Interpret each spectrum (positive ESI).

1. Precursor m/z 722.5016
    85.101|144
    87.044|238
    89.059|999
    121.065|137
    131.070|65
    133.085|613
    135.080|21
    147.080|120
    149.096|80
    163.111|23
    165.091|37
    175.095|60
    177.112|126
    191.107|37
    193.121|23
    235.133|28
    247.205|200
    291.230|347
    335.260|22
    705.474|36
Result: [M+NH4]+ of C37H68O12; a weak lead is CCCCCCCCCc1ccc(OCCOCCOCCOCCOCCOCCOCCOCCOCCOCCOCCO)cc1 or something close to it. Likely class: Phenol ethers. Confidence 0.52. RT = 334 s.
Ranked candidates for C37H68O12 [M+NH4]+: CCCCCCCCCc1ccc(OCCOCCOCCOCCOCCOCCOCCOCCOCCOCCOCCO)cc1, p=0.37; CCCCCCC(C)(C)c1ccc(OCCOCCOCCOCCOCCOCCOCCOCCOCCOCCOCCO)cc1, p=0.11; CCC(C)CCC(CC)c1ccc(OCCOCCOCCOCCOCCOCCOCCOCCOCCOCCOCCO)cc1, p=0.06; none of these, p=0.46
Peak assignments: m/z 85.101 C6H13+; m/z 87.044 C4H7O2+; m/z 89.059 C4H9O2+; m/z 121.065 C8H9O+; m/z 131.070 C6H11O3+; m/z 133.085 C6H13O3+; m/z 147.080 C10H11O+; m/z 149.096 C10H13O+; m/z 175.095 C8H15O4+; m/z 177.112 C8H17O4+; m/z 247.205 C17H27O+; m/z 291.230 C19H31O2+

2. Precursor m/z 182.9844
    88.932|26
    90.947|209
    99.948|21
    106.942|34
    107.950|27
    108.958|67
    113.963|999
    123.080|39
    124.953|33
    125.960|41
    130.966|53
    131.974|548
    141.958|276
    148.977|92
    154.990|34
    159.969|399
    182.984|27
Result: Likely inorganic or metal-containing ion. Confidence 0.80. RT = 319 s

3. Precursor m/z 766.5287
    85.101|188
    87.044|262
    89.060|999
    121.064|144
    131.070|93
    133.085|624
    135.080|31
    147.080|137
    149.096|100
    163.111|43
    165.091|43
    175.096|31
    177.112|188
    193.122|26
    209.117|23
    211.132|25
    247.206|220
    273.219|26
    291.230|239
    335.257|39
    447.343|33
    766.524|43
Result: [M+NH4]+ of C39H72O13; a weak lead is CCCCCCCCCc1ccc(OCCOCCOCCOCCOCCOCCOCCOCCOCCOCCOCCOCCO)cc1 or something close to it. Confidence 0.52. RT = 333 s.
Ranked candidates for C39H72O13 [M+NH4]+: CCCCCCCCCc1ccc(OCCOCCOCCOCCOCCOCCOCCOCCOCCOCCOCCOCCO)cc1, p=0.33; CCCCCCC(C)(C)c1ccc(OCCOCCOCCOCCOCCOCCOCCOCCOCCOCCOCCOCCO)cc1, p=0.04; none of these, p=0.63
Peak assignments: m/z 85.101 C6H13+; m/z 87.044 C4H7O2+; m/z 89.060 C4H9O2+; m/z 121.064 C8H9O+; m/z 131.070 C6H11O3+; m/z 133.085 C6H13O3+; m/z 147.080 C10H11O+; m/z 149.096 C10H13O+; m/z 163.111 C11H15O+; m/z 165.091 C10H13O2+; m/z 177.112 C8H17O4+; m/z 247.206 C17H27O+; m/z 291.230 C19H31O2+; m/z 766.524 precursor

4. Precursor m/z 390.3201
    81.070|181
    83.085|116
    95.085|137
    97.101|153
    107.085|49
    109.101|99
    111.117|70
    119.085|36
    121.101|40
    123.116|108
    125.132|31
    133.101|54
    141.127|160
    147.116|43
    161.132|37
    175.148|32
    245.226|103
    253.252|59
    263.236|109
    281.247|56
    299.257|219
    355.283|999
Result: Likely the lipid MG 18:1;O (C21H40O5, [M+NH4]+). Confidence 0.74. RT = 327 s.
Peak assignments: m/z 81.070 C6H9+; m/z 83.085 C6H11+; m/z 95.085 C7H11+; m/z 97.101 C7H13+; m/z 107.085 C8H11+; m/z 109.101 C8H13+; m/z 111.117 C8H15+; m/z 123.116 C9H15+; m/z 133.101 C10H13+; m/z 141.127 C9H17O+; m/z 147.116 C11H15+; m/z 245.226 C18H29+ (C3H15NO5 lost); m/z 253.252 C17H33O+ (C4H11NO4 lost); m/z 263.236 C18H31O+ (C3H13NO4 lost); m/z 281.247 C18H33O2+ (C3H11NO3 lost); m/z 299.257 C18H35O3+ (C3H9NO2 lost); m/z 355.283 C21H39O4+ (H2O + NH3 lost)

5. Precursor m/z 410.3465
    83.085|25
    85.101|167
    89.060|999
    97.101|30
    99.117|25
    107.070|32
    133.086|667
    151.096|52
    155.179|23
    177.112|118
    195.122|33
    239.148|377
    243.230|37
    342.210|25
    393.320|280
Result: [M+NH4]+ of C21H44O6; a weak lead is 2-[2-[2-[2-(2-undecoxyethoxy)ethoxy]ethoxy]ethoxy]ethanol, CCCCCCCCCCCOCCOCCOCCOCCOCCO or something close to it. Likely class: Organooxygen compounds. Confidence 0.66. RT = 329 s.
Ranked candidates for C21H44O6 [M+NH4]+: 2-[2-[2-[2-(2-undecoxyethoxy)ethoxy]ethoxy]ethoxy]ethanol, CCCCCCCCCCCOCCOCCOCCOCCOCCO, p=0.66; CC(C)CCCCCCCCOCCOCCOCCOCCOCCO, p=0.05; none of these, p=0.29
Peak assignments: m/z 85.101 C6H13+; m/z 151.096 C6H15O4+; m/z 239.148 C10H23O6+ (C11H25N lost); m/z 393.320 C21H45O6+ (NH3 lost)

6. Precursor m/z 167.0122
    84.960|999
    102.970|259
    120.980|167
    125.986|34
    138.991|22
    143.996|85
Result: Likely inorganic or metal-containing ion. Confidence 0.80. RT = 326 s

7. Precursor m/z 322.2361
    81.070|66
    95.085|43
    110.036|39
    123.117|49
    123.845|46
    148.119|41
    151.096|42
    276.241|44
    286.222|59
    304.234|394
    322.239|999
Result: By mass alone: 123.117 C9H15+, 95.085 C7H11+, 81.070 C6H9+. RT = 312 s

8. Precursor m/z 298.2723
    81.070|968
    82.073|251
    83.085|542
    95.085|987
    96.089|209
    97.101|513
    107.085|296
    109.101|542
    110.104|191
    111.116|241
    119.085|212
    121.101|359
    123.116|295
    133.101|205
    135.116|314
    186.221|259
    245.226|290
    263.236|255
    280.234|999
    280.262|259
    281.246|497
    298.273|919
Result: Composition C18H36NO2+; not identified further. Likely class: Fatty Acyls. Confidence 1.00. RT = 325 s.
Ranked candidates for C18H35NO2 [M+H]+: CCCCCCCCCC(=O)CCCCCCCC(N)=O (in silico), p=0.17; 8-(3-octyloxiran-2-yl)octanamide, CCCCCCCCC1OC1CCCCCCCC(N)=O, p=0.04; none of these, p=0.79
Peak assignments: m/z 81.070 C6H9+; m/z 83.085 C6H11+; m/z 95.085 C7H11+; m/z 97.101 C7H13+; m/z 107.085 C8H11+ (C10H25NO2 lost); m/z 109.101 C8H13+ (C10H23NO2 lost); m/z 111.116 C8H15+ (C10H21NO2 lost); m/z 119.085 C9H11+ (C9H25NO2 lost); m/z 121.101 C9H13+ (C9H23NO2 lost); m/z 123.116 C9H15+ (C9H21NO2 lost); m/z 133.101 C10H13+ (C8H23NO2 lost); m/z 135.116 C10H15+ (C8H21NO2 lost); m/z 186.221 C12H28N+ (C6H8O2 lost); m/z 245.226 C18H29+ (2 H2O + NH3 lost); m/z 263.236 C18H31O+ (H2O + NH3 lost); m/z 280.262 C18H34NO+ (H2O lost); m/z 281.246 C18H33O2+ (NH3 lost); m/z 298.273 precursor

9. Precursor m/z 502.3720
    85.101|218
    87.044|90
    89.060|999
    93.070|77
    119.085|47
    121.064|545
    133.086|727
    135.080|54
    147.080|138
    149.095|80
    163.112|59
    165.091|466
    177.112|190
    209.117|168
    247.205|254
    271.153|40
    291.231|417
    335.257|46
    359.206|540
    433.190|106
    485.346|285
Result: [M+NH4]+ of C27H48O7; a weak lead is CCCCCCCCCc1ccc(OCCOCCOCCOCCOCCOCCO)cc1 or something close to it. Confidence 0.51. RT = 338 s.
Ranked candidates for C27H48O7 [M+NH4]+: CCCCCCC(C)(C)c1ccc(OCCOCCOCCOCCOCCOCCO)cc1, p=0.21; CCCCCCCCCc1ccc(OCCOCCOCCOCCOCCOCCO)cc1, p=0.14; none of these, p=0.65
Peak assignments: m/z 85.101 C6H13+; m/z 87.044 C4H7O2+; m/z 93.070 C7H9+; m/z 119.085 C9H11+; m/z 121.064 C8H9O+; m/z 135.080 C9H11O+; m/z 147.080 C10H11O+; m/z 149.095 C10H13O+; m/z 163.112 C11H15O+; m/z 165.091 C10H13O2+; m/z 209.117 C12H17O3+; m/z 247.205 C17H27O+; m/z 359.206 C18H31O7+ (C9H21N lost); m/z 485.346 C27H49O7+ (NH3 lost)

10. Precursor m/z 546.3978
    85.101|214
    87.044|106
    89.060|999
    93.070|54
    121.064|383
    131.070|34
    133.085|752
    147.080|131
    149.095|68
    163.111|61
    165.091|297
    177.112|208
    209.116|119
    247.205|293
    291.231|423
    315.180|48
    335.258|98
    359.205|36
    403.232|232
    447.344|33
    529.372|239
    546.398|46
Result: [M+NH4]+ of C29H52O8; a weak lead is CCCCCCCCCc1ccc(OCCOCCOCCOCCOCCOCCOCCO)cc1 or something close to it. Confidence 0.52. RT = 337 s.
Ranked candidates for C29H52O8 [M+NH4]+: CCCCCCCCCc1ccc(OCCOCCOCCOCCOCCOCCOCCO)cc1, p=0.22; CCCCCCC(C)(C)c1ccc(OCCOCCOCCOCCOCCOCCOCCO)cc1, p=0.18; none of these, p=0.60
Peak assignments: m/z 85.101 C6H13+; m/z 87.044 C4H7O2+; m/z 93.070 C7H9+; m/z 121.064 C8H9O+; m/z 147.080 C10H11O+; m/z 149.095 C10H13O+; m/z 163.111 C11H15O+; m/z 165.091 C10H13O2+; m/z 209.116 C12H17O3+; m/z 247.205 C17H27O+; m/z 291.231 C19H31O2+; m/z 315.180 C16H27O6+; m/z 403.232 C20H35O8+ (C9H21N lost); m/z 529.372 C29H53O8+ (NH3 lost); m/z 546.398 precursor

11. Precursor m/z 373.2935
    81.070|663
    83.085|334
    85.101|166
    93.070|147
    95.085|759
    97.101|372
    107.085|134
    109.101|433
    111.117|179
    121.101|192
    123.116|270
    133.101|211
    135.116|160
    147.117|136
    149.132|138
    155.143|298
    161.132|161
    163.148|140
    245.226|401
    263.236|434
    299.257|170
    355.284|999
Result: A weak lead: MG 18:1;O, C21H40O5, [M+H]+. Confidence 0.69. RT = 328 s.
Peak assignments: m/z 81.070 C6H9+; m/z 83.085 C6H11+; m/z 85.101 C6H13+; m/z 93.070 C7H9+; m/z 95.085 C7H11+; m/z 97.101 C7H13+; m/z 107.085 C8H11+; m/z 109.101 C8H13+; m/z 111.117 C8H15+; m/z 121.101 C9H13+; m/z 123.116 C9H15+; m/z 133.101 C10H13+; m/z 135.116 C10H15+; m/z 147.117 C11H15+; m/z 149.132 C11H17+; m/z 155.143 C10H19O+; m/z 161.132 C12H17+; m/z 163.148 C12H19+; m/z 245.226 C18H29+ (C3H12O5 lost); m/z 263.236 C18H31O+ (C3H10O4 lost); m/z 299.257 C18H35O3+ (C3H6O2 lost); m/z 355.284 C21H39O4+ (H2O lost)

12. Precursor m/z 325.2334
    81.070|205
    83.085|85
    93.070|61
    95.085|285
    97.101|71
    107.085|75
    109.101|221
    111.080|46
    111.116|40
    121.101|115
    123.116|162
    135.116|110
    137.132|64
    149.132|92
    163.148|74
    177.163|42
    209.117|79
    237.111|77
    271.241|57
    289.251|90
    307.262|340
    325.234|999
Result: Composition C17H34NaO4+; not identified further. Another ion of the same compound would help confirm this. Confidence 0.98. RT = 341 s.
Peak assignments: m/z 81.070 C6H9+; m/z 83.085 C6H11+; m/z 93.070 C7H9+; m/z 95.085 C7H11+; m/z 97.101 C7H13+; m/z 107.085 C8H11+; m/z 109.101 C8H13+; m/z 111.080 C7H11O+; m/z 111.116 C8H15+; m/z 121.101 C9H13+; m/z 123.116 C9H15+; m/z 135.116 C10H15+ (C7H19NaO4 lost); m/z 137.132 C10H17+ (C7H17NaO4 lost); m/z 149.132 C11H17+ (C6H17NaO4 lost); m/z 163.148 C12H19+ (C5H15NaO4 lost); m/z 177.163 C13H21+ (C4H13NaO4 lost); m/z 325.234 precursor

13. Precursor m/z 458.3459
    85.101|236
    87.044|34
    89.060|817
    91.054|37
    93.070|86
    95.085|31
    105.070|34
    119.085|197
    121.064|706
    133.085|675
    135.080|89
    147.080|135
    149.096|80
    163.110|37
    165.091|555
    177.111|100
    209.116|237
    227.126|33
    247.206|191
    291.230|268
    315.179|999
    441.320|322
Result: [M+NH4]+ of C25H44O6; a weak lead is CCCCCCCCCc1ccc(OCCOCCOCCOCCOCCO)cc1 or something close to it. Confidence 0.51. RT = 340 s.
Ranked candidates for C25H44O6 [M+NH4]+: CCCCCCC(C)(C)c1ccc(OCCOCCOCCOCCOCCO)cc1, p=0.28; CCCCCCCCCc1ccc(OCCOCCOCCOCCOCCO)cc1, p=0.14; none of these, p=0.58
Peak assignments: m/z 85.101 C6H13+; m/z 93.070 C7H9+; m/z 119.085 C9H11+; m/z 121.064 C8H9O+; m/z 135.080 C9H11O+; m/z 147.080 C10H11O+; m/z 149.096 C10H13O+; m/z 165.091 C10H13O2+; m/z 209.116 C12H17O3+; m/z 247.206 C17H27O+; m/z 315.179 C16H27O6+ (C9H21N lost); m/z 441.320 C25H45O6+ (NH3 lost)

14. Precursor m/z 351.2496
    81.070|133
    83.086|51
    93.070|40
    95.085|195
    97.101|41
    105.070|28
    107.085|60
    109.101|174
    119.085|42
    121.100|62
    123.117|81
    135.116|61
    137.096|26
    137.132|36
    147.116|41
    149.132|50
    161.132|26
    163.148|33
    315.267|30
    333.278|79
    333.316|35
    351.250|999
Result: By mass alone: 149.132 C11H17+, 147.116 C11H15+, 137.132 C10H17+, 137.096 C9H13O+, 135.116 C10H15+, 123.117 C9H15+, 121.100 C9H13+, 119.085 C9H11+, 109.101 C8H13+, 107.085 C8H11+, 105.070 C8H9+, 97.101 C7H13+, 95.085 C7H11+, 93.070 C7H9+, 83.086 C6H11+, 81.070 C6H9+. Formula candidates: C19H36NaO4+ (score 0.16, explains 87%). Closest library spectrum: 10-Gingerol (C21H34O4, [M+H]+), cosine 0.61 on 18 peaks; too weak to name it. RT = 340 s

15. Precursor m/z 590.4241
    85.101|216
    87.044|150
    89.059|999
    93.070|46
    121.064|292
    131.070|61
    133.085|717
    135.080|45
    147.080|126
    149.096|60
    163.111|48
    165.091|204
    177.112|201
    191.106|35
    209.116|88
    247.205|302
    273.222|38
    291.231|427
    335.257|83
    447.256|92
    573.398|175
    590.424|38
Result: [M+NH4]+ of C31H56O9; a weak lead is CCCCCCCCCc1ccc(OCCOCCOCCOCCOCCOCCOCCOCCO)cc1 or something close to it. Confidence 0.52. RT = 336 s.
Ranked candidates for C31H56O9 [M+NH4]+: CCCCCCCCCc1ccc(OCCOCCOCCOCCOCCOCCOCCOCCO)cc1, p=0.30; CCCCCCC(C)(C)c1ccc(OCCOCCOCCOCCOCCOCCOCCOCCO)cc1, p=0.20; none of these, p=0.50
Peak assignments: m/z 85.101 C6H13+; m/z 87.044 C4H7O2+; m/z 93.070 C7H9+; m/z 121.064 C8H9O+; m/z 131.070 C6H11O3+; m/z 135.080 C9H11O+; m/z 147.080 C10H11O+; m/z 149.096 C10H13O+; m/z 163.111 C11H15O+; m/z 165.091 C10H13O2+; m/z 209.116 C12H17O3+; m/z 247.205 C17H27O+; m/z 291.231 C19H31O2+; m/z 447.256 C22H39O9+ (C9H21N lost); m/z 573.398 C31H57O9+ (NH3 lost); m/z 590.424 precursor

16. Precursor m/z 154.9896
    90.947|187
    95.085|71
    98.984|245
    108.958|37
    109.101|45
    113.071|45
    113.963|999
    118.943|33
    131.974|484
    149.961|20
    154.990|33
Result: Likely inorganic or metal-containing ion. Confidence 0.80. RT = 332 s

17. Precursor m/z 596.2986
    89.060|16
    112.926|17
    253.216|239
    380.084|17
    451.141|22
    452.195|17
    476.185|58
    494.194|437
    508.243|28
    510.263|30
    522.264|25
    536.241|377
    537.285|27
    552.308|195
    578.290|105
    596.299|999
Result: Tentative composition C37H42NO6+. Confidence 0.61. RT = 336 s.
Peak assignments: m/z 253.216 C16H29O2+; m/z 494.194 C31H28NO5+ (C6H14O lost); m/z 510.263 C33H36NO4+ (C4H6O2 lost); m/z 522.264 C34H36NO4+ (C3H6O2 lost); m/z 536.241 C34H34NO5+ (C3H8O lost); m/z 552.308 C36H42NO4+ (CO2 lost); m/z 578.290 C37H40NO5+ (H2O lost); m/z 596.299 precursor

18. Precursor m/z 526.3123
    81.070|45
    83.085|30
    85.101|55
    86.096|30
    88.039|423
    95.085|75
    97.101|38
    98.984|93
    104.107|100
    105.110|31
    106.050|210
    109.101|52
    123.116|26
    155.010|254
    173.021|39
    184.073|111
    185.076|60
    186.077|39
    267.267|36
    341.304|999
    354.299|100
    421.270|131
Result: A weak lead: LPS 18:0, C24H48NO9P, [M+H]+. Confidence 0.91. RT = 331 s.
Peak assignments: m/z 81.070 C6H9+; m/z 85.101 C6H13+; m/z 88.039 C3H6NO2+; m/z 95.085 C7H11+; m/z 98.984 H4O4P+; m/z 104.107 C5H14NO+; m/z 106.050 C3H8NO3+; m/z 109.101 C8H13+; m/z 155.010 C3H8O5P+; m/z 184.073 C5H15NO4P+; m/z 341.304 C21H41O3+ (C3H8NO6P lost); m/z 354.299 C21H40NO3+ (C3H9O6P lost); m/z 421.270 C21H42O6P+ (C3H7NO3 lost)

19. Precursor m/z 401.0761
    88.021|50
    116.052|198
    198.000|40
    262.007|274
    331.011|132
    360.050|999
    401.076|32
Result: Formula candidates: C12H22N2O9PS+ (score 0.40, explains 100%); C17H18N2NaO6S+ (score 0.17, explains 100%). RT = 310 s

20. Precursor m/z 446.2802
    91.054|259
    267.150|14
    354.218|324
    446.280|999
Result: Tentatively Strepthonium A, CC(C)(C)CC(C)(C)c1ccc(OCCOCC[N+](C)(C)Cc2ccccc2)c(Cl)c1 (C27H41ClNO2, [M]+). Confidence 0.65. RT = 316 s.
Ranked candidates for C27H41ClNO2 [M]+: Strepthonium A, CC(C)(C)CC(C)(C)c1ccc(OCCOCC[N+](C)(C)Cc2ccccc2)c(Cl)c1, p=0.65; none of these, p=0.35
Peak assignments: m/z 91.054 C7H7+; m/z 267.150 C16H24ClO+ (C11H17NO lost); m/z 354.218 C20H33ClNO2+ (C7H8 lost); m/z 446.280 precursor

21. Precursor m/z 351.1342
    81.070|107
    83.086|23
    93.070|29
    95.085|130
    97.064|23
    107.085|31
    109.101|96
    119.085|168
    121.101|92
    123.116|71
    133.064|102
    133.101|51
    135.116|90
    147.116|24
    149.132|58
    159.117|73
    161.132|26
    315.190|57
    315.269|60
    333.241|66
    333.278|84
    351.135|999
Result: By mass alone: 161.132 C12H17+, 159.117 C12H15+, 149.132 C11H17+, 147.116 C11H15+, 135.116 C10H15+, 133.101 C10H13+, 123.116 C9H15+, 121.101 C9H13+, 119.085 C9H11+, 109.101 C8H13+, 107.085 C8H11+, 97.064 C6H9O+, 95.085 C7H11+, 93.070 C7H9+, 83.086 C6H11+, 81.070 C6H9+. Formula candidates: C18H24O5P+ (score 0.39, explains 80%). RT = 316 s

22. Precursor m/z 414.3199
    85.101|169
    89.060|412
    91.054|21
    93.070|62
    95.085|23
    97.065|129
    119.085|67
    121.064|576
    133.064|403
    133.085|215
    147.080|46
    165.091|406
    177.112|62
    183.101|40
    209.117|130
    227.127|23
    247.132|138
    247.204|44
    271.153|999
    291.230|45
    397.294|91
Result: C23H44NO5+; most likely C23H40O5 as [M+NH4]+. No structure assigned. Confidence 0.98. RT = 338 s.
Ranked candidates for C23H40O5 [M+NH4]+: CCCCCCC(C)(C)c1ccc(OCCOCCOCCOCCO)cc1, p=0.30; none of these, p=0.70
Peak assignments: m/z 85.101 C6H13+; m/z 93.070 C7H9+; m/z 97.065 C6H9O+; m/z 119.085 C9H11+; m/z 121.064 C8H9O+; m/z 133.064 C9H9O+; m/z 147.080 C10H11O+; m/z 165.091 C10H13O2+; m/z 209.117 C12H17O3+; m/z 271.153 C14H23O5+ (C9H21N lost); m/z 397.294 C23H41O5+ (NH3 lost)

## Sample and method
Organism or sample type: Homo sapiens
Mass spectrometer: Q Exactive
Sample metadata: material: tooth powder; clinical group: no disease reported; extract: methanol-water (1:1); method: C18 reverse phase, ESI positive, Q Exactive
Data set: phase2 1000 teeth
Tags: Teeth, Stains
Repository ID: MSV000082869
